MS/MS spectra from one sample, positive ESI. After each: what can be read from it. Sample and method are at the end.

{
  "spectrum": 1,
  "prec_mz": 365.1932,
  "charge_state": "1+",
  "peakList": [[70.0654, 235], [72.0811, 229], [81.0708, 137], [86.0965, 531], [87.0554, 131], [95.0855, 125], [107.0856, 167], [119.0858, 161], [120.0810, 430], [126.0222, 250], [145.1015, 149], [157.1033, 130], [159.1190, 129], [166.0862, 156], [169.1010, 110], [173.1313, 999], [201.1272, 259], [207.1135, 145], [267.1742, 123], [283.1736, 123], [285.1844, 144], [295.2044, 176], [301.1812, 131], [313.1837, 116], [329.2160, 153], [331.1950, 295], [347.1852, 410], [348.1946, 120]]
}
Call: Mass differences fit H2O to 347.1852, HCl to 329.2160. Small ions: 169.1010 C13H13+, 145.1015 C11H13+, 120.0810 C8H10N+, 119.0858 C9H11+, 107.0856 C8H11+, 95.0855 C7H11+, 87.0554 C3H7N2O+, 86.0965 C5H12N+, 81.0708 C6H9+, 72.0811 C4H10N+, 70.0654 C4H8N+. Tentative formulas, best first: C16H25N6O4+, score 0.13. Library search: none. Retention time: 2.6 min.

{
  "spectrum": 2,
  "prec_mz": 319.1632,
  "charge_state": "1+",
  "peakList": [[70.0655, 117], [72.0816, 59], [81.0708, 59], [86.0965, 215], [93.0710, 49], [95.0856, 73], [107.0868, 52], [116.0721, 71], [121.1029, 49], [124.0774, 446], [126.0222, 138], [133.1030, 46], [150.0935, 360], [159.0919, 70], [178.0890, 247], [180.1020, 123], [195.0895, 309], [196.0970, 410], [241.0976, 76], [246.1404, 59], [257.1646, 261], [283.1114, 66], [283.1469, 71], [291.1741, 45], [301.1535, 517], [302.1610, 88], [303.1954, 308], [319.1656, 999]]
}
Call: C17H23N2O4+; most likely C17H22N2O4 as [M+H]+. No structure assigned. A better scan would help confirm this. Confidence 0.79. Retention time: 2.6 min.
Assigned peaks: 70.0655 C4H8N+; 72.0816 C4H10N+; 81.0708 C6H9+; 86.0965 C5H12N+; 93.0710 C7H9+; 95.0856 C7H11+; 107.0868 C8H11+; 159.0919 C10H11N2+; 180.1020 C10H14NO2+; 196.0970 C10H14NO3+; 241.0976 C14H13N2O2+; 257.1646 C16H21N2O+; 301.1535 C17H21N2O3+; 319.1656 C17H23N2O4+ (precursor)

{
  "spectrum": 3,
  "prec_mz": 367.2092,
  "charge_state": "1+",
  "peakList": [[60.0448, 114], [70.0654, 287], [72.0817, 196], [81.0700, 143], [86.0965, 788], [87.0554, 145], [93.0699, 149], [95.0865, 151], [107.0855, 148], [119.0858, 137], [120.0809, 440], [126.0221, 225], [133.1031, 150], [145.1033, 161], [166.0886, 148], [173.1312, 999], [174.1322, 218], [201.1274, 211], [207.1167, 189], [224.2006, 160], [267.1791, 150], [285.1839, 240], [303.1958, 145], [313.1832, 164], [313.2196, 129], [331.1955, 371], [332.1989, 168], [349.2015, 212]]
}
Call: Small ions: 120.0809 C8H10N+, 119.0858 C9H11+, 107.0855 C8H11+, 95.0865 C7H11+, 93.0699 C7H9+, 87.0554 C3H7N2O+, 86.0965 C5H12N+, 81.0700 C6H9+, 72.0817 C4H10N+, 70.0654 C4H8N+, 60.0448 C2H6NO+. Formula: undetermined. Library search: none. Retention time: 2.6 min.

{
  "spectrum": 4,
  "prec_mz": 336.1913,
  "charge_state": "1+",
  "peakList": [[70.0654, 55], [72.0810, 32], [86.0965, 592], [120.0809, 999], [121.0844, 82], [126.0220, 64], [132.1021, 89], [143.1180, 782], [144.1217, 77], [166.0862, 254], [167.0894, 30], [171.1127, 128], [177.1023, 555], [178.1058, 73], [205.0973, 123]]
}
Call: [M+H]+ of C17H25N3O4; a weak lead is Gly-Leu-Phe, CC(C)CC(NC(=O)CN)C(=O)NC(Cc1ccccc1)C(=O)O or something close to it. Confidence 0.52. Retention time: 2.6 min.
Possible structures for C17H25N3O4 [M+H]+ (probability): 29% Gly-Leu-Phe, CC(C)CC(NC(=O)CN)C(=O)NC(Cc1ccccc1)C(=O)O; 5% Gly-Phe-Leu, CC(C)CC(NC(=O)C(Cc1ccccc1)NC(=O)CN)C(=O)O; 5% Gly-Phe-Ile, CCC(C)C(NC(=O)C(Cc1ccccc1)NC(=O)CN)C(=O)O; 5% Gly-Ile-Phe, CCC(C)C(NC(=O)CN)C(=O)NC(Cc1ccccc1)C(=O)O; 56% none of these
Assigned peaks: 70.0654 C4H8N+; 86.0965 C5H12N+; 120.0809 C8H10N+; 132.1021 C6H14NO2+; 143.1180 C7H15N2O+; 166.0862 C9H12NO2+; 171.1127 C8H15N2O2+; 177.1023 C10H13N2O+; 205.0973 C11H13N2O2+

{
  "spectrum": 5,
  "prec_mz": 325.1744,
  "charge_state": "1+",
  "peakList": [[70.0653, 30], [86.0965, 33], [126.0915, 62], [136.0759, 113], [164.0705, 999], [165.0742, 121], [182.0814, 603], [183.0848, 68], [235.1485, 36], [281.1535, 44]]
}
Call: Tentative composition C19H26NaO3+. Another ion of the same compound would help confirm this. Some main peaks are unassigned, so the spectrum may be mixed. Retention time: 2.6 min.

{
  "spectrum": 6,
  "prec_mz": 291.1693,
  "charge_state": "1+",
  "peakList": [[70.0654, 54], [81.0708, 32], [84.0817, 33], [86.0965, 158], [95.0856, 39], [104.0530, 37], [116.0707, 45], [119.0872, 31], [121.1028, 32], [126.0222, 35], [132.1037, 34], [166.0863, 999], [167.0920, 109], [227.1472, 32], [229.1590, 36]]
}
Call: Tentative formulas, best first: C16H23N2O3+, score 0.50. If right, neutral C16H22N2O3, [M+H]+. If C16H23N2O3+: peaks explained: 166.0863 C9H12NO2+, 116.0707 C5H10NO2+, 86.0965 C5H12N+, 70.0654 C4H8N+. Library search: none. Retention time: 2.6 min.

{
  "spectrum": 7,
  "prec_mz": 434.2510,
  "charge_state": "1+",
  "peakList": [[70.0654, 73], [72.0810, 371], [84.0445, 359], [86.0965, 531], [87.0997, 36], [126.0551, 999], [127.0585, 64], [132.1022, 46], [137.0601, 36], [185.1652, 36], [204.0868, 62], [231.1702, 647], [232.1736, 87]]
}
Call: C19H36N3O8+; most likely C19H35N3O8 as [M+H]+. No structure assigned. Confidence 0.88. Retention time: 2.6 min.
Assigned peaks: 70.0654 C4H8N+; 72.0810 C4H10N+; 84.0445 C4H6NO+; 86.0965 C5H12N+; 126.0551 C6H8NO2+; 132.1022 C6H14NO2+; 204.0868 C8H14NO5+; 231.1702 C11H23N2O3+

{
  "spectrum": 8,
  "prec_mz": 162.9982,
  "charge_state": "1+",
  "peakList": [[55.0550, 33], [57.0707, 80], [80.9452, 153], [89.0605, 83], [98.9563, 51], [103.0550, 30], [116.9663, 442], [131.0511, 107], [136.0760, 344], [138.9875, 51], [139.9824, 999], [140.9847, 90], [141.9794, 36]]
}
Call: Reads as inorganic or metal-containing ion. Confidence 0.80. Retention time: 2.6 min.

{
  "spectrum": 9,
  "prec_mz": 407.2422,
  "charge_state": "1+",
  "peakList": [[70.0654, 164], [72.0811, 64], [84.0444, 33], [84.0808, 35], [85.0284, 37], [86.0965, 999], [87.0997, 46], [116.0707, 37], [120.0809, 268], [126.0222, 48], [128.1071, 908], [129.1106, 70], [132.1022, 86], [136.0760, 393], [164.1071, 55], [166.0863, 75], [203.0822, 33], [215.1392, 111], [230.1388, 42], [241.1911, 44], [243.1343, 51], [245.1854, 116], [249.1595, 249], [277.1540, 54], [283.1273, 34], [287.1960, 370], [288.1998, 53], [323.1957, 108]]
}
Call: Small ions: 120.0809 C8H10N+, 86.0965 C5H12N+, 72.0811 C4H10N+, 70.0654 C4H8N+. Formula: undetermined. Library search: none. Retention time: 2.6 min.

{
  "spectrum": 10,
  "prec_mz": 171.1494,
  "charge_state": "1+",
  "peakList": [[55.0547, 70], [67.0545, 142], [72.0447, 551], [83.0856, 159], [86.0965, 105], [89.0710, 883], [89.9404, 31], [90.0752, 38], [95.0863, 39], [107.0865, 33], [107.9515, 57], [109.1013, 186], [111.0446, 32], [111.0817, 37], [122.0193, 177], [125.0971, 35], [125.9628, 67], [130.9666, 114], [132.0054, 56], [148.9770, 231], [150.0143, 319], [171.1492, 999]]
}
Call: [M+H]+ of C9H18N2O; best candidate, uncertain: 3-Cyclohexyl-1,1-dimethylurea, CN(C)C(=O)NC1CCCCC1. Confidence 0.61. Retention time: 2.6 min.
Possible structures for C9H18N2O [M+H]+ (probability): 61% 3-Cyclohexyl-1,1-dimethylurea, CN(C)C(=O)NC1CCCCC1; 39% none of these
Assigned peaks: 55.0547 C4H7+; 67.0545 C5H7+; 72.0447 C3H6NO+; 83.0856 C6H11+; 86.0965 C5H12N+; 89.0710 C3H9N2O+; 95.0863 C7H11+; 109.1013 C8H13+; 111.0817 C7H11O+; 171.1492 C9H19N2O+ (precursor)

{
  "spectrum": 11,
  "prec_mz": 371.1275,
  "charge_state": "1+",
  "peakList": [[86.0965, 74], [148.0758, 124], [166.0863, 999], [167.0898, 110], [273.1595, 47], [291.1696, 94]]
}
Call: Small ions: 86.0965 C5H12N+. Tentative formulas, best first: C16H23N2O6S+, score 0.26. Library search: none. Retention time: 2.6 min.

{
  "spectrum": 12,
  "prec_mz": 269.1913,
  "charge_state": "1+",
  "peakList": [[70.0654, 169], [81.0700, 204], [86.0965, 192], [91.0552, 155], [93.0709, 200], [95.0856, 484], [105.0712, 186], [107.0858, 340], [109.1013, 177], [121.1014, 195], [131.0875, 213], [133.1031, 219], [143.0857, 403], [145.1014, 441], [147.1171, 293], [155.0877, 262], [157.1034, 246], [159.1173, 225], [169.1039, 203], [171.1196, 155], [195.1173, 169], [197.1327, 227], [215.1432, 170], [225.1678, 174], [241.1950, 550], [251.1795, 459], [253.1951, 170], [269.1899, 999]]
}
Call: Mass differences fit H2O to 251.1795. Small ions: 159.1173 C12H15+, 147.1171 C11H15+, 145.1014 C11H13+, 143.0857 C11H11+, 121.1014 C9H13+, 109.1013 C8H13+, 107.0858 C8H11+, 105.0712 C8H9+, 95.0856 C7H11+, 93.0709 C7H9+, 91.0552 C7H7+, 81.0700 C6H9+. Formula: undetermined. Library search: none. Retention time: 2.6 min.

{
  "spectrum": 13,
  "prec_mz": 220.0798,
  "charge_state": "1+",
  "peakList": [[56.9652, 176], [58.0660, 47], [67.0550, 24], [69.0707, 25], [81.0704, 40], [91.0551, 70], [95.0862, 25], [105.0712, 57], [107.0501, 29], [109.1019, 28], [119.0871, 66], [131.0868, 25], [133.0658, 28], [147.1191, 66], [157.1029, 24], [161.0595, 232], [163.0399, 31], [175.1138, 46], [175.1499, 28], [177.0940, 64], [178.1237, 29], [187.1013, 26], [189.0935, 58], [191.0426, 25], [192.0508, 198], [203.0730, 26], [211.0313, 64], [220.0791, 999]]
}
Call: Small ions: 131.0868 C10H11+, 107.0501 C7H7O+, 105.0712 C8H9+, 95.0862 C7H11+, 91.0551 C7H7+, 81.0704 C6H9+, 69.0707 C5H9+, 67.0550 C5H7+, 58.0660 C3H8N+. Formula: undetermined. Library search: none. Retention time: 2.6 min.

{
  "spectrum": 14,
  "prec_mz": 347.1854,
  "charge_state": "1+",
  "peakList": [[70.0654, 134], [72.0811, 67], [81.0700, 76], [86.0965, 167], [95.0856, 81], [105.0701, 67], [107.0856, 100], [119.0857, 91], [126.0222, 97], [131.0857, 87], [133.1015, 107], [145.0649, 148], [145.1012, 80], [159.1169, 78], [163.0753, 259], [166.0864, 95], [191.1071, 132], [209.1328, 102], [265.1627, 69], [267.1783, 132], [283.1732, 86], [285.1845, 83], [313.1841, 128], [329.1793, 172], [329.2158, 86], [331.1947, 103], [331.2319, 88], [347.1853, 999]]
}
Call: Small ions: 159.1169 C12H15+, 145.1012 C11H13+, 133.1015 C10H13+, 131.0857 C10H11+, 119.0857 C9H11+, 107.0856 C8H11+, 105.0701 C8H9+, 95.0856 C7H11+, 86.0965 C5H12N+, 81.0700 C6H9+, 72.0811 C4H10N+, 70.0654 C4H8N+. Formula: undetermined. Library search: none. Retention time: 2.6 min.

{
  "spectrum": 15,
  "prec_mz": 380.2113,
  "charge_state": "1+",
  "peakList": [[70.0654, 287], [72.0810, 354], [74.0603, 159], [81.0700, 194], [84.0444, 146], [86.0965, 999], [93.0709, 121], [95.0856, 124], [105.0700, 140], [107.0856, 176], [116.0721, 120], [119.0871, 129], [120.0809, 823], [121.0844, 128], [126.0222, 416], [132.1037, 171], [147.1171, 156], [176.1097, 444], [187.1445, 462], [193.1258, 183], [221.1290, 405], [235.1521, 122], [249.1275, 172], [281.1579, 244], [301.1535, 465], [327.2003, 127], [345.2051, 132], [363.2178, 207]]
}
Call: Small ions: 147.1171 C11H15+, 120.0809 C8H10N+, 107.0856 C8H11+, 105.0700 C8H9+, 95.0856 C7H11+, 93.0709 C7H9+, 86.0965 C5H12N+, 84.0444 C4H6NO+, 81.0700 C6H9+, 74.0603 C3H8NO+, 72.0810 C4H10N+, 70.0654 C4H8N+. Formula: undetermined. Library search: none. Retention time: 2.6 min.

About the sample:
Species: Mus musculus
Mass spectrometer: Q-Exactive
Preparation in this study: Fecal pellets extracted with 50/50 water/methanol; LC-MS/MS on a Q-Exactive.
Cage: 3
Material: feces
Medium: high-fat diet
Dose: 8 weeks
Latitude and longitude as deposited: 32.84 N, 117.26 W
Setting: On counter
Treatment: room air control
Extract: 50/50 water/methanol
Genotype: LDLR knockout
Time: collection 7
Study: Mouse Fecal Metabolites
Repository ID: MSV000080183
